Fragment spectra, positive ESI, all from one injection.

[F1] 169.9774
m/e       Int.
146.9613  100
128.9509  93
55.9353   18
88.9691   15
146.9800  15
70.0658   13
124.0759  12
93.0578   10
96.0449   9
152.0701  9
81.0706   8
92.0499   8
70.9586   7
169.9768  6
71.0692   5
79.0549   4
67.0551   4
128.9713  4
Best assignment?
Reads as inorganic or metal-containing ion. Observed at 286 s.

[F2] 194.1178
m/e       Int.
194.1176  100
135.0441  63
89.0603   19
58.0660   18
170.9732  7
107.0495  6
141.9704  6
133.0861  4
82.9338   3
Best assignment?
[M]+ of C11H16NO2; best candidate, uncertain: (4-carboxyphenyl)methyl-trimethylazanium, C[N+](C)(C)Cc1ccc(C(=O)O)cc1. Observed at 286 s.
Annotated peaks: m/z 58.0660 C3H8N+; m/z 107.0495 C7H7O+ (loss of C4H9NO); m/z 135.0441 C8H7O2+ (loss of C3H9N); m/z 194.1176 C11H16NO2+ (precursor)
Candidates for C11H16NO2 [M]+, with the chance of each: 0.53 (4-carboxyphenyl)methyl-trimethylazanium, C[N+](C)(C)Cc1ccc(C(=O)O)cc1; 0.06 (3-carboxyphenyl)methyl-trimethylazanium, C[N+](C)(C)Cc1cccc(C(=O)O)c1; 0.41 none of these

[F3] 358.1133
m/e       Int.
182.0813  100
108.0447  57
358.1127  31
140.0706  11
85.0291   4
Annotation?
Tentatively COc1cc(NC(C)=O)ccc1OC1OC(C(=O)O)C(O)C(O)C1O or a related isomer (C15H19NO9, [M+H]+). Likely class: Organooxygen compounds. Observed at 287 s.
Annotated peaks: m/z 85.0291 C4H5O2+; m/z 108.0447 C6H6NO+; m/z 140.0706 C7H10NO2+; m/z 182.0813 C9H12NO3+; m/z 358.1127 C15H20NO9+ (precursor)
Candidates for C15H19NO9 [M+H]+, with the chance of each: 0.68 COc1cc(NC(C)=O)ccc1OC1OC(C(=O)O)C(O)C(O)C1O; 0.03 COc1ccc(NC(C)=O)cc1OC1OC(C(=O)O)C(O)C(O)C1O (in silico); 0.29 none of these

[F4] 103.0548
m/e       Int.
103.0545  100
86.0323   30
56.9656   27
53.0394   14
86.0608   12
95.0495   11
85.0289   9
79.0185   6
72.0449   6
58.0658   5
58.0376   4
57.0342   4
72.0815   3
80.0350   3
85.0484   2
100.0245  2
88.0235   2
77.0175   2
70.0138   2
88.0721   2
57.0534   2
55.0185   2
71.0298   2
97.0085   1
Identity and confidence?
No confident match or formula. Observed at 285 s.

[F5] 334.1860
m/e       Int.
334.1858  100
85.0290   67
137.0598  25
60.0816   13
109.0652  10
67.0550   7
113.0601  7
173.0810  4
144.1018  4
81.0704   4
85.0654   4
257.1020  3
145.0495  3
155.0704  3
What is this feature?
Tentatively the lipid CAR 8:1;O3 (C15H27NO7, [M+H]+). Observed at 285 s.
Annotated peaks: m/z 60.0816 C3H10N+; m/z 67.0550 C5H7+; m/z 81.0704 C6H9+; m/z 85.0290 C4H5O2+; m/z 85.0654 C5H9O+; m/z 109.0652 C7H9O+; m/z 113.0601 C6H9O2+; m/z 137.0598 C8H9O2+; m/z 144.1018 C7H14NO2+; m/z 145.0495 C6H9O4+; m/z 155.0704 C8H11O3+; m/z 173.0810 C8H13O4+; m/z 257.1020 C12H17O6+ (loss of C3H11NO); m/z 334.1858 C15H28NO7+ (precursor)

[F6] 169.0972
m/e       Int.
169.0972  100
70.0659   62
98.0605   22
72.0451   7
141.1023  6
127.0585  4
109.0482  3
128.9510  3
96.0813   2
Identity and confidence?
Likely Cyclo(-Ala-Pro), CC1N=C(O)C2CCCN2C1=O (C8H12N2O2, [M+H]+). Likely class: Carboxylic acids and derivatives. Observed at 283 s.
Annotated peaks: m/z 70.0659 C4H8N+ pyrrolinium (proline/pyrrolidine immonium); m/z 72.0451 C3H6NO+ (loss of C5H7NO); m/z 96.0813 C6H10N+ (loss of C2H3NO2); m/z 98.0605 C5H8NO+ (loss of C3H5NO); m/z 141.1023 C7H13N2O+ (loss of CO); m/z 169.0972 C8H13N2O2+ (precursor)
Candidates for C8H12N2O2 [M+H]+, with the chance of each: 0.71 Cyclo(-Ala-Pro), CC1N=C(O)C2CCCN2C1=O; 0.29 none of these

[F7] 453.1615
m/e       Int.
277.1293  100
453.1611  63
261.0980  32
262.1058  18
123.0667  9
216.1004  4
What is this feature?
Likely formula C19H24N4O9 ([M+H]+, ion C19H25N4O9+). Likely class: Organooxygen compounds. This scan alone may not settle the call. Observed at 285 s.
Annotated peaks: m/z 123.0667 C5H7N4+; m/z 261.0980 C11H17O7+; m/z 277.1293 C12H21O7+; m/z 453.1611 C19H25N4O9+ (precursor)

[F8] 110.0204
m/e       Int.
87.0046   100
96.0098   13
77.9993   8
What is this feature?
Likely magnesium adduct ion: MgC2H4N3O+. This scan alone may not settle the call. Observed at 282 s.

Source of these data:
Species: Homo sapiens
Study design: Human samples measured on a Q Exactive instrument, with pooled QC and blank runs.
Run details: method: Q Exactive
Study: data grenoble-08-06-2020-blabla
